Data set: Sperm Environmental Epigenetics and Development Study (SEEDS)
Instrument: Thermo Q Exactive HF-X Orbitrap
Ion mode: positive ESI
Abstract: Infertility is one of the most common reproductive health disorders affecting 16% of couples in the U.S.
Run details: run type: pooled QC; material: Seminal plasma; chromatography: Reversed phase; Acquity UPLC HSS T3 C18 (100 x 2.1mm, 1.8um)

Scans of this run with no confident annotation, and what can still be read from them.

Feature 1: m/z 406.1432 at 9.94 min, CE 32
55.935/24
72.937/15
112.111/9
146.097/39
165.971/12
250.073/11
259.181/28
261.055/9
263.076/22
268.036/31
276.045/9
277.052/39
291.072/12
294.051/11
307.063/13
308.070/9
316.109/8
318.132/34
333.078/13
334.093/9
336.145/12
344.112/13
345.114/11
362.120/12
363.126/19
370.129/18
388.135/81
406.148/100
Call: Likely iron adduct ion: FeC17H33NO4Cl+. This scan alone may not settle the call. Estimated probability 0.76.

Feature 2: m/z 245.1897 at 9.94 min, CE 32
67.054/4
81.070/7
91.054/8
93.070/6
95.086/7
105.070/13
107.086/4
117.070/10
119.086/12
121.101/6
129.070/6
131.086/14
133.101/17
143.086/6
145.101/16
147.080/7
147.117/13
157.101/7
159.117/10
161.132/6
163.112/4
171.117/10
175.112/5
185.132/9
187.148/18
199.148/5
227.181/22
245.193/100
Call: Mass differences fit C2H6O to 199.148. By mass alone: 171.117 C13H15+, 163.112 C11H15O+, 161.132 C12H17+, 159.117 C12H15+, 157.101 C12H13+, 147.117 C11H15+, 145.101 C11H13+, 143.086 C11H11+, 133.101 C10H13+, 131.086 C10H11+, 129.070 C10H9+, 121.101 C9H13+, 119.086 C9H11+, 117.070 C9H9+, 107.086 C8H11+, 105.070 C8H9+, 95.086 C7H11+, 93.070 C7H9+, 91.054 C7H7+, 81.070 C6H9+, 67.054 C5H7+.

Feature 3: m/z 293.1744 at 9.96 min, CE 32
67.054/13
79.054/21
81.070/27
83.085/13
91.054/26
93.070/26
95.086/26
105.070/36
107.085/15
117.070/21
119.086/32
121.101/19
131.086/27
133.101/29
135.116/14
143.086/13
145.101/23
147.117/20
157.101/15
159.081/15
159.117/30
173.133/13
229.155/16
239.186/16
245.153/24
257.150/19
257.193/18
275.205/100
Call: Ion formula C17H25O4+; adduct and structure open. Estimated probability 0.93.
Peak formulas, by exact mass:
  67.054 C5H7+
  79.054 C6H7+
  81.070 C6H9+
  83.085 C6H11+
  91.054 C7H7+
  93.070 C7H9+
  95.086 C7H11+ (loss of C10H14O4)
  105.070 C8H9+ (loss of C9H16O4)
  107.085 C8H11+ (loss of C9H14O4)
  117.070 C9H9+ (loss of C8H16O4)
  119.086 C9H11+ (loss of C8H14O4)
  121.101 C9H13+ (loss of C8H12O4)
  131.086 C10H11+ (loss of C7H14O4)
  133.101 C10H13+ (loss of C7H12O4)
  135.116 C10H15+ (loss of C7H10O4)
  143.086 C11H11+ (loss of C6H14O4)
  145.101 C11H13+ (loss of C6H12O4)
  147.117 C11H15+ (loss of C6H10O4)
  157.101 C12H13+ (loss of C5H12O4)
  159.081 C11H11O+ (loss of C6H14O3)
  159.117 C12H15+ (loss of C5H10O4)
  173.133 C13H17+ (loss of C4H8O4)
  245.153 C16H21O2+ (loss of CH4O2)

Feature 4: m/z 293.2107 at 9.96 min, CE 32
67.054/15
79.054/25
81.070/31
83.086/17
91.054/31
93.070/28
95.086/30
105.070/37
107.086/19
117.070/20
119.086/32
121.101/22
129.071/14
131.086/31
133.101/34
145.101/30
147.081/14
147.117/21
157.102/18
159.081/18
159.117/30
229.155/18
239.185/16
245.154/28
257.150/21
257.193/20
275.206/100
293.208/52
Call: By mass alone: 159.117 C12H15+, 147.117 C11H15+, 145.101 C11H13+, 133.101 C10H13+, 131.086 C10H11+, 121.101 C9H13+, 119.086 C9H11+, 117.070 C9H9+, 107.086 C8H11+, 105.070 C8H9+, 95.086 C7H11+, 93.070 C7H9+, 91.054 C7H7+, 83.086 C6H11+, 81.070 C6H9+, 79.054 C6H7+, 67.054 C5H7+. The spectrum may be mixed.

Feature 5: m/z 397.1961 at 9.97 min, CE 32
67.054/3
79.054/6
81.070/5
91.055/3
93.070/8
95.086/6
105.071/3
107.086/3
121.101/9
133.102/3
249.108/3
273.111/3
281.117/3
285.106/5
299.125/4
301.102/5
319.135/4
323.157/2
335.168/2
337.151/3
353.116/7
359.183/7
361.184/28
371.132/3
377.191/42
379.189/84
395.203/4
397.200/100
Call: Mass differences fit HF to 377.191. By mass alone: 121.101 C9H13+, 95.086 C7H11+, 93.070 C7H9+, 81.070 C6H9+, 79.054 C6H7+.

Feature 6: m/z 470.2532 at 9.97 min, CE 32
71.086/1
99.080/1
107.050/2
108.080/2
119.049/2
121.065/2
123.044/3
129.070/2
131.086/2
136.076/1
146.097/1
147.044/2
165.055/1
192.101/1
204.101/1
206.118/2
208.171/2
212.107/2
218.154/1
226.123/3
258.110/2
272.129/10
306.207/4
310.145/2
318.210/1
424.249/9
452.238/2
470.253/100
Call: Ion C27H36NO6+, likely [M+H]+ of C27H35NO6; structure open. Estimated probability 0.87.
Peak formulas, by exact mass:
  71.086 C5H11+
  99.080 C6H11O+
  107.050 C7H7O+
  108.080 C7H10N+
  119.049 C8H7O+
  121.065 C8H9O+
  123.044 C7H7O2+
  129.070 C10H9+
  131.086 C10H11+
  136.076 C8H10NO+
  146.097 C10H12N+
  147.044 C9H7O2+
  165.055 C9H9O3+
  204.101 C12H14NO2+
  206.118 C12H16NO2+
  212.107 C14H14NO+
  218.154 C14H20NO+
  226.123 C15H16NO+
  258.110 C12H18O6+•
  272.129 C16H18NO3+ (loss of C11H18O3)
  306.207 C18H28NO3+ (loss of C9H8O3)
  424.249 C26H34NO4+ (loss of CH2O2)
  470.253 precursor

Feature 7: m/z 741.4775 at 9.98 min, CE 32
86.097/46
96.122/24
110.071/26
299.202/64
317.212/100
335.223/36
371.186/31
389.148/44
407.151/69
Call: By mass alone: 110.071 C5H8N3+, 86.097 C5H12N+. Tentative formulas, best first: C34H70N4O11P+ 0.37.

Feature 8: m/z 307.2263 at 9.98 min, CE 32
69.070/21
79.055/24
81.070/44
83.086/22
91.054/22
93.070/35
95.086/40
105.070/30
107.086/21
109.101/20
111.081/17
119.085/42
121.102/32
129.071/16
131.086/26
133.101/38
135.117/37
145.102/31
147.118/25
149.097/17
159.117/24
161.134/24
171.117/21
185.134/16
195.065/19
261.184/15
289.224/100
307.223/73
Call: Mass differences fit C2H6O to 261.184. By mass alone: 159.117 C12H15+, 135.117 C10H15+, 133.101 C10H13+, 131.086 C10H11+, 121.102 C9H13+, 119.085 C9H11+, 111.081 C7H11O+, 109.101 C8H13+, 107.086 C8H11+, 105.070 C8H9+, 95.086 C7H11+, 93.070 C7H9+, 91.054 C7H7+, 83.086 C6H11+, 81.070 C6H9+, 79.055 C6H7+, 69.070 C5H9+.

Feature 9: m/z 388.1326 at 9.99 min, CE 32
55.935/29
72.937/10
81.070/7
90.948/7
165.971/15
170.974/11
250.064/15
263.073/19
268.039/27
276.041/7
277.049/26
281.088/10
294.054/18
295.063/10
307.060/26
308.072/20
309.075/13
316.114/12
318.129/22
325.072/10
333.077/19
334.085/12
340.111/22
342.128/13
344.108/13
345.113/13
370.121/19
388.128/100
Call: Likely iron adduct ion: FeC17H31NO3Cl+. Estimated probability 0.79.

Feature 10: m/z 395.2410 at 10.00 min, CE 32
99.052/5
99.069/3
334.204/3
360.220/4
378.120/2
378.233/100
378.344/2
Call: Ion formula C20H36NaO6+; adduct and structure open. This scan alone may not settle the call. Some main peaks are unassigned, so the spectrum may be mixed.

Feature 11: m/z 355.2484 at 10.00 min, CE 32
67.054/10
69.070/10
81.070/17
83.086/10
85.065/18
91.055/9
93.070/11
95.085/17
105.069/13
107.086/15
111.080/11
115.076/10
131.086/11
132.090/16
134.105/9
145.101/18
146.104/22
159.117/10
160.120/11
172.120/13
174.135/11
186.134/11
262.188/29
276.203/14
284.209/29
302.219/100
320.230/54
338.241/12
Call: Ion formula C20H35O5+; adduct and structure open. This scan alone may not settle the call. Some main peaks are unassigned, so the spectrum may be mixed.

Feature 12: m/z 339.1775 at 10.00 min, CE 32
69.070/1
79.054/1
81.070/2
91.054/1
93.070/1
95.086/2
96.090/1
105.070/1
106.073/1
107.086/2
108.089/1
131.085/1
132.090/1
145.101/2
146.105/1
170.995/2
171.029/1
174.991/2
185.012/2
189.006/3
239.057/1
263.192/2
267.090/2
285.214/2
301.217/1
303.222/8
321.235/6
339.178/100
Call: Best ion formula, uncertain: C16H28NaO6+. This ion alone may not settle the call.

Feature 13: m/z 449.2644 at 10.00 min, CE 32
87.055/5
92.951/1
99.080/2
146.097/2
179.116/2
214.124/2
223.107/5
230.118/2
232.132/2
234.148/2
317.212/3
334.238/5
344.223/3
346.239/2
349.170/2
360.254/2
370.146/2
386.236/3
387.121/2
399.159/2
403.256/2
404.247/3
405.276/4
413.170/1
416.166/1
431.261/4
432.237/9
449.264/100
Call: Ion C24H37N2O6+, likely [M+H]+ of C24H36N2O6; structure open. Estimated probability 0.78.
Peak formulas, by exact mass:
  87.055 C3H7N2O+
  99.080 C6H11O+
  146.097 C10H12N+
  214.124 C14H16NO+
  223.107 C11H15N2O3+
  230.118 C14H16NO2+
  232.132 C14H18NO2+
  234.148 C14H20NO2+
  317.212 C20H29O3+ (loss of C4H8N2O3)
  334.238 C20H32NO3+ (loss of C4H5NO3)
  344.223 C21H30NO3+ (loss of C3H7NO3)
  346.239 C21H32NO3+ (loss of C3H5NO3)
  360.254 C22H34NO3+ (loss of C2H3NO3)
  405.276 C23H37N2O4+ (loss of CO2)
  432.237 C24H34NO6+ (loss of NH3)
  449.264 precursor

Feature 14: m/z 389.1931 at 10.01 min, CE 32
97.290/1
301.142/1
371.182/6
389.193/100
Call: Ion C20H30NaO6+, likely [M+Na]+ of C20H30O6; structure open. Estimated probability 0.85.
Peak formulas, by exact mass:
  301.142 C16H22NaO4+ (loss of C4H8O2)
  371.182 C20H28NaO5+ (loss of H2O)
  389.193 precursor

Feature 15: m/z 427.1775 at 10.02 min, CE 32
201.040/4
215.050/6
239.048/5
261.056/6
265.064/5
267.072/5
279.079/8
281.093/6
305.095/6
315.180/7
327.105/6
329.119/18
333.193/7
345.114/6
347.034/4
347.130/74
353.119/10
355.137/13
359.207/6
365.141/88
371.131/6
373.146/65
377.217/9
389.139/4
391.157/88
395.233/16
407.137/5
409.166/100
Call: Mass differences fit 2 H2O to 391.157, 3 H2O to 373.146.
